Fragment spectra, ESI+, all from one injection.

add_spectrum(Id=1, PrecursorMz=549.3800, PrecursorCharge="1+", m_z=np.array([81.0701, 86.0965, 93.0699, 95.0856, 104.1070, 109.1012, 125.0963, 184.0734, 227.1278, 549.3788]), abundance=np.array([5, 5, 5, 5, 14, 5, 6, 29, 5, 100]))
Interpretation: Small ions: 109.1012 C8H13+, 104.1070 C5H14NO+, 95.0856 C7H11+, 93.0699 C7H9+, 86.0965 C5H12N+, 81.0701 C6H9+. Observed at 4.1 min.

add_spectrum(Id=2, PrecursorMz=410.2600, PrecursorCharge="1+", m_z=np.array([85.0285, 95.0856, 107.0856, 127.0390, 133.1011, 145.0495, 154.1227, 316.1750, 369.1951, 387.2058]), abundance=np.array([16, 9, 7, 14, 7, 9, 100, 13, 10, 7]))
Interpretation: Small ions: 107.0856 C8H11+, 95.0856 C7H11+, 85.0285 C4H5O2+. Observed at 4.0 min.

add_spectrum(Id=3, PrecursorMz=423.3235, PrecursorCharge="1+", m_z=np.array([67.0546, 81.0701, 95.0856, 114.0914, 115.0867, 131.1179, 157.0973, 257.1899, 387.3005, 405.3114]), abundance=np.array([26, 42, 37, 93, 42, 77, 49, 70, 31, 100]), ann=["C5H7+", "C6H9+", "C7H11+", "C6H12NO+", "C5H11N2O+", "C6H15N2O+", "C7H13N2O2+", "", "C24H39N2O2+ loss of 2 H2O", "C24H41N2O3+ loss of H2O"])
Interpretation: Ion C24H43N2O4+, likely [M+H]+ of C24H42N2O4; structure open. Estimated probability 0.87. Observed at 4.2 min.

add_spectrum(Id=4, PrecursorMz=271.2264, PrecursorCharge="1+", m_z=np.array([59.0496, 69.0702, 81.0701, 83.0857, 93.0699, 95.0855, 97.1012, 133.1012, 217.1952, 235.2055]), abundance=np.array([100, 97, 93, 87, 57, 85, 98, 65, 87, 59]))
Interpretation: Losses from the precursor: 2 H2O to 235.2055, 3 H2O to 217.1952. Small ions: 97.1012 C7H13+, 95.0855 C7H11+, 83.0857 C6H11+, 81.0701 C6H9+, 69.0702 C5H9+, 59.0496 C3H7O+. Observed at 4.1 min.

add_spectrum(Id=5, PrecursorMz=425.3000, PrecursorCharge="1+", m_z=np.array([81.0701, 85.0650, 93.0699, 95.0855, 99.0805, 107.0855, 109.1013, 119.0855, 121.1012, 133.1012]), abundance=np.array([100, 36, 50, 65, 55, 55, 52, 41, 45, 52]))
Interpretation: Small ions: 119.0855 C9H11+, 109.1013 C8H13+, 107.0855 C8H11+, 95.0855 C7H11+, 93.0699 C7H9+, 81.0701 C6H9+. Ranked ion formulas (unconfirmed): C23H41N2O5+, score 0.50. Observed at 4.6 min.

add_spectrum(Id=6, PrecursorMz=417.3388, PrecursorCharge="1+", m_z=np.array([81.0700, 95.0856, 107.0855, 109.1012, 121.1013, 125.0961, 133.1012, 147.1168, 381.3158, 399.3284]), abundance=np.array([77, 75, 50, 100, 44, 45, 45, 41, 93, 46]), ann=["C6H9+", "C7H11+", "C8H11+", "C8H13+", "", "", "", "", "C27H41O+ loss of 2 H2O", "C27H43O2+ loss of H2O"])
Interpretation: Ion C27H45O3+, likely [M+H-2H2O]+ of C27H48O5; structure open. Estimated probability 0.85. Observed at 4.6 min.
Ranked candidates for C27H48O5 [M+H-2H2O]+: CC(CO)CC(O)CC(C)C1CCC2C3C(O)CC4CC(O)CCC4(C)C3CC(O)C12C (6%); Latimerol, CC(CCCC(CO)CO)C1CCC2C3C(O)CC4CC(O)CCC4(C)C3CC(O)C12C (5%); 5beta-Bufol, CC(CCCC(C)(O)CO)C1CCC2C3C(O)CC4CC(O)CCC4(C)C3CC(O)C12C (4%); other (85%)

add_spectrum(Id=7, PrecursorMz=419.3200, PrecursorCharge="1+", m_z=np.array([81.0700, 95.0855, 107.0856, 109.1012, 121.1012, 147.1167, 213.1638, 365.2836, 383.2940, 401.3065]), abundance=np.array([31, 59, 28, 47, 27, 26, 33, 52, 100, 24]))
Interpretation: Small ions: 109.1012 C8H13+, 107.0856 C8H11+, 95.0855 C7H11+, 81.0700 C6H9+. Observed at 4.6 min.

add_spectrum(Id=8, PrecursorMz=511.3300, PrecursorCharge="1+", m_z=np.array([59.0496, 81.0700, 93.0698, 95.0856, 107.0855, 125.0960, 131.0703, 267.1201, 457.3045, 511.3342]), abundance=np.array([89, 58, 41, 63, 60, 61, 72, 100, 46, 56]), ann=["C3H7O+", "C6H9+", "C7H9+", "C7H11+", "C8H11+", "", "C6H11O3+", "", "", ""])
Interpretation: Tentative composition C28H47O8+. A better scan would help confirm this. Estimated probability 0.55. Observed at 4.0 min.

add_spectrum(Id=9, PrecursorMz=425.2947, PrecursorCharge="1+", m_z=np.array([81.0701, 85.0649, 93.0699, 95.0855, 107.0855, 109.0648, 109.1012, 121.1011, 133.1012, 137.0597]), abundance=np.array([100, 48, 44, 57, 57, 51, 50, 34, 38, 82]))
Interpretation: Small ions: 109.1012 C8H13+, 107.0855 C8H11+, 95.0855 C7H11+, 93.0699 C7H9+, 81.0701 C6H9+. Ranked ion formulas (unconfirmed): C22H41N4O2S+, score 0.26. Observed at 4.0 min.

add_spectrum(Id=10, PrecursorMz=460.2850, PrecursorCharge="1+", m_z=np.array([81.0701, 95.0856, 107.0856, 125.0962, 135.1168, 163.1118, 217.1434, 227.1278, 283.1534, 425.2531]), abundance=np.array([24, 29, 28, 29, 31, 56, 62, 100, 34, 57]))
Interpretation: Small ions: 107.0856 C8H11+, 95.0856 C7H11+, 81.0701 C6H9+. Observed at 4.3 min.

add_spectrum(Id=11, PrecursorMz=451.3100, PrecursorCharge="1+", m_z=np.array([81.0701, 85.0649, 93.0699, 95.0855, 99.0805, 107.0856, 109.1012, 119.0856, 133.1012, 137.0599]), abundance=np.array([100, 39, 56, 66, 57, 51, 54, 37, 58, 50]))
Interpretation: Small ions: 119.0856 C9H11+, 109.1012 C8H13+, 107.0856 C8H11+, 95.0855 C7H11+, 93.0699 C7H9+, 81.0701 C6H9+. Observed at 4.2 min.

add_spectrum(Id=12, PrecursorMz=314.2331, PrecursorCharge="1+", m_z=np.array([69.0702, 81.0700, 95.0855, 121.1011, 125.0597, 165.0910, 183.1016, 195.1015, 268.2631, 279.1951]), abundance=np.array([56, 44, 62, 44, 100, 48, 71, 48, 54, 79]), ann=["C5H9+", "C6H9+", "C7H11+", "", "C7H9O2+", "C10H13O2+", "C10H15O3+", "", "", "C17H27O3+ loss of H2O + NH3"])
Interpretation: Tentative composition C17H32NO4+. Estimated probability 0.60. Observed at 4.5 min.

add_spectrum(Id=13, PrecursorMz=361.2834, PrecursorCharge="1+", m_z=np.array([67.0546, 72.0811, 81.0700, 95.0855, 109.1011, 125.0960, 147.0804, 245.1899, 344.2584, 361.2844]), abundance=np.array([24, 79, 34, 25, 20, 21, 19, 21, 68, 100]), ann=["C5H7+", "C4H10N+", "C6H9+", "C7H11+", "C8H13+", "", "C10H11O+", "C17H25O+", "C22H34NO2+ loss of NH3", "C22H37N2O2+ precursor"])
Interpretation: Tentative composition C22H37N2O2+. Estimated probability 0.52. Observed at 4.0 min.

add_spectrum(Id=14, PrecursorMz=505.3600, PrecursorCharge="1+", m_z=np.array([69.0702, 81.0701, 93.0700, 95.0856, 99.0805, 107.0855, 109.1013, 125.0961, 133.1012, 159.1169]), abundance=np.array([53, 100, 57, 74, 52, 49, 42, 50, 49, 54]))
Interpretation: Small ions: 159.1169 C12H15+, 109.1013 C8H13+, 107.0855 C8H11+, 95.0856 C7H11+, 93.0700 C7H9+, 81.0701 C6H9+, 69.0702 C5H9+. Ranked ion formulas (unconfirmed): C29H49N2O5+, score 0.29. Observed at 4.6 min.

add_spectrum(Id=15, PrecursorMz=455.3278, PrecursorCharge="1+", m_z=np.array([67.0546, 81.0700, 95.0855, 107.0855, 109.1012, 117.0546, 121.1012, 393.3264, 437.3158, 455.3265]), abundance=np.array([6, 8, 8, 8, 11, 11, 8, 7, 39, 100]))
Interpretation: Losses from the precursor: H2O to 437.3158. Ranked ion formulas (unconfirmed): C28H43N2O3+, score 0.62. Top candidate: [M+H]+ of C28H42N2O3. If C28H43N2O3+: fragment formulas: 437.3158 C28H41N2O2+, 393.3264 C27H41N2+, 117.0546 C5H9O3+, 109.1012 C8H13+, 107.0855 C8H11+, 95.0855 C7H11+, 81.0700 C6H9+, 67.0546 C5H7+. Observed at 4.5 min.

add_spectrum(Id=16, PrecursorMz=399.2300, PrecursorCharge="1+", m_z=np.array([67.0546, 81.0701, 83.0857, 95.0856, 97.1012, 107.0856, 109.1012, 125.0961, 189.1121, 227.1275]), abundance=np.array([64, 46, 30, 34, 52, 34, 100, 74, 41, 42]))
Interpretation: Small ions: 109.1012 C8H13+, 107.0856 C8H11+, 97.1012 C7H13+, 95.0856 C7H11+, 83.0857 C6H11+, 81.0701 C6H9+, 67.0546 C5H7+. Ranked ion formulas (unconfirmed): C20H35N2O4S+, score 0.12. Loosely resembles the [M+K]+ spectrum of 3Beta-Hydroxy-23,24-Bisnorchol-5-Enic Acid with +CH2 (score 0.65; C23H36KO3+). Observed at 4.2 min.

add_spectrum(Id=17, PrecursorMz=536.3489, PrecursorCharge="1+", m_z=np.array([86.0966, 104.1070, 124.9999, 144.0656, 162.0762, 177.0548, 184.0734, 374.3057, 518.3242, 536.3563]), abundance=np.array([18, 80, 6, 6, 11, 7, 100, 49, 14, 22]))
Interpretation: Small ions: 144.0656 C6H10NO3+, 104.1070 C5H14NO+, 86.0966 C5H12N+. Ranked ion formulas (unconfirmed): C30H51NO5P+, score 0.15. Observed at 4.4 min.

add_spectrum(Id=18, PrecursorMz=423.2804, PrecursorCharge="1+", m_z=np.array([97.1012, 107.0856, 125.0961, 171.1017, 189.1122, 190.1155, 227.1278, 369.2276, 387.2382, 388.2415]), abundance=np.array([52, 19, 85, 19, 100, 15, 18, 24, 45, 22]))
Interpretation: Small ions: 107.0856 C8H11+, 97.1012 C7H13+. Observed at 4.1 min.

add_spectrum(Id=19, PrecursorMz=467.3025, PrecursorCharge="1+", m_z=np.array([81.0700, 93.0700, 95.0855, 99.0441, 99.0805, 107.0855, 109.1013, 119.0855, 133.1012, 147.1169]), abundance=np.array([100, 59, 97, 60, 50, 65, 53, 50, 72, 50]), ann=["C6H9+", "C7H9+", "C7H11+", "C5H7O2+", "C6H11O+", "C8H11+", "C8H13+", "C9H11+", "", ""])
Interpretation: Tentative composition C26H43O7+. Estimated probability 0.81. Observed at 4.3 min.

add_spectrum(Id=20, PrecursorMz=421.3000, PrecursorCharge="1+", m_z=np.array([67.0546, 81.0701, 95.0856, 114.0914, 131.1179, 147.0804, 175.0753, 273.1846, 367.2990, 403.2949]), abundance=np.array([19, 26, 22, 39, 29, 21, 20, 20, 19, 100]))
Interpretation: Small ions: 95.0856 C7H11+, 81.0701 C6H9+, 67.0546 C5H7+. Observed at 4.6 min.

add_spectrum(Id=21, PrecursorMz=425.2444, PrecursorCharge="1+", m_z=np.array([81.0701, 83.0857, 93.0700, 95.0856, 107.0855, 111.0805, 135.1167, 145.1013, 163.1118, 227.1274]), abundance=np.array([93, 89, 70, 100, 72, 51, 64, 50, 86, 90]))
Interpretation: Small ions: 107.0855 C8H11+, 95.0856 C7H11+, 93.0700 C7H9+, 83.0857 C6H11+, 81.0701 C6H9+. Ranked ion formulas (unconfirmed): C23H38O5P+, score 0.45. Observed at 4.3 min.

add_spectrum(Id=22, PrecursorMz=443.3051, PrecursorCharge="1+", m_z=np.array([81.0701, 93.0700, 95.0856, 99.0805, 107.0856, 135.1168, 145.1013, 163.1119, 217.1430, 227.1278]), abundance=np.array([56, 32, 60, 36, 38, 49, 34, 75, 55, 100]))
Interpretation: Small ions: 107.0856 C8H11+, 95.0856 C7H11+, 93.0700 C7H9+, 81.0701 C6H9+. Observed at 4.2 min.

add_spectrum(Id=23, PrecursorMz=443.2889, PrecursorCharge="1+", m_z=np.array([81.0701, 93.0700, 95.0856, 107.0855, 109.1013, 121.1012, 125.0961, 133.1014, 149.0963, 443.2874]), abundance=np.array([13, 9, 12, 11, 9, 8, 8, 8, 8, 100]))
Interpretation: Small ions: 109.1013 C8H13+, 107.0855 C8H11+, 95.0856 C7H11+, 93.0700 C7H9+, 81.0701 C6H9+. Ranked ion formulas (unconfirmed): C26H39N2O4+, score 0.20. Observed at 4.6 min.

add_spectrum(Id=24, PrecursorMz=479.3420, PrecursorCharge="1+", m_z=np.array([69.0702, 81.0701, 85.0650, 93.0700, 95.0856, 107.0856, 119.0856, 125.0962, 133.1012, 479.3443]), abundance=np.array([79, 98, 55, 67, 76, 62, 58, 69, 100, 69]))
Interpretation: Small ions: 119.0856 C9H11+, 107.0856 C8H11+, 95.0856 C7H11+, 93.0700 C7H9+, 81.0701 C6H9+, 69.0702 C5H9+. Observed at 4.3 min.

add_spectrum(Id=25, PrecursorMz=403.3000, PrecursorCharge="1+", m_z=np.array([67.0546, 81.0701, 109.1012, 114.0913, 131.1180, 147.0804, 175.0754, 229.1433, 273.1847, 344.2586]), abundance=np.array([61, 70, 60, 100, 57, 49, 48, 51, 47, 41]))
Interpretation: Small ions: 109.1012 C8H13+, 81.0701 C6H9+, 67.0546 C5H7+. Observed at 4.7 min.

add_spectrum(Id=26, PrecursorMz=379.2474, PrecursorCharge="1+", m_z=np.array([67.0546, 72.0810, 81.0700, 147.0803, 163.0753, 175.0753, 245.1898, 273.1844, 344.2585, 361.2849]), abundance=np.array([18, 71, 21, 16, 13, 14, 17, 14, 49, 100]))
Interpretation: The ion is C22H35O5+. A better scan would help confirm this. Much of the strong signal is not assigned to this ion. Observed at 3.9 min.

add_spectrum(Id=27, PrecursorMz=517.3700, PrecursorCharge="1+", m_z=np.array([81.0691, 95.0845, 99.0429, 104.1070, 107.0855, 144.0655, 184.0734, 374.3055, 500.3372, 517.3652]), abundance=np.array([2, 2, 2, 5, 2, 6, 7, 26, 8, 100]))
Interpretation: Small ions: 144.0655 C6H10NO3+, 107.0855 C8H11+, 104.1070 C5H14NO+. Observed at 4.4 min.

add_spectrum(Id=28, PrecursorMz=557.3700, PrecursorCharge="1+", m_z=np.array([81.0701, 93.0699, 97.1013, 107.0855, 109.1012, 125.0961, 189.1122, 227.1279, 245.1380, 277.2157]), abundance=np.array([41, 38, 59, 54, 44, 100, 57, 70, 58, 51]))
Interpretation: Small ions: 109.1012 C8H13+, 107.0855 C8H11+, 97.1013 C7H13+, 93.0699 C7H9+, 81.0701 C6H9+. Observed at 4.4 min.

add_spectrum(Id=29, PrecursorMz=345.2200, PrecursorCharge="1+", m_z=np.array([81.0701, 95.0855, 146.0601, 147.0552, 206.0687, 219.0765, 284.2004, 285.1957, 286.1994, 345.2173]), abundance=np.array([8, 9, 20, 23, 14, 15, 32, 100, 7, 99]), ann=["C6H9+", "C7H11+", "C9H8NO+", "C8H7N2O+", "C10H10N2O3+•", "C11H11N2O3+", "C19H26NO+ loss of CH3NO2", "C18H25N2O+ loss of C2H4O2", "", "C20H29N2O3+ precursor"])
Interpretation: Ion C20H29N2O3+, likely [M+H]+ of C20H28N2O3; structure open. Estimated probability 0.82. Observed at 4.4 min.

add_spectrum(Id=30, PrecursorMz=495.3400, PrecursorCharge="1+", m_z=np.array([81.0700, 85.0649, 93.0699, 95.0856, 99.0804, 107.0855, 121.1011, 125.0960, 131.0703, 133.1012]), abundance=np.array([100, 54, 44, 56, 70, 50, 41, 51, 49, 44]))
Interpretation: Small ions: 107.0855 C8H11+, 95.0856 C7H11+, 93.0699 C7H9+, 81.0700 C6H9+. Observed at 4.0 min.

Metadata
Sample origin: Homo sapiens
Instrument: Q Exactive
Preparation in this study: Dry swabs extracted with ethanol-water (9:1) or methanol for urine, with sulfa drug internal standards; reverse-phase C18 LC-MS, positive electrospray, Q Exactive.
Sample metadata: method: C18 positive ESI, Q Exactive; extract: ethanol-water (9:1); clinical group: healthy; material: feces
Title: Amerindians UrbanizationGradient
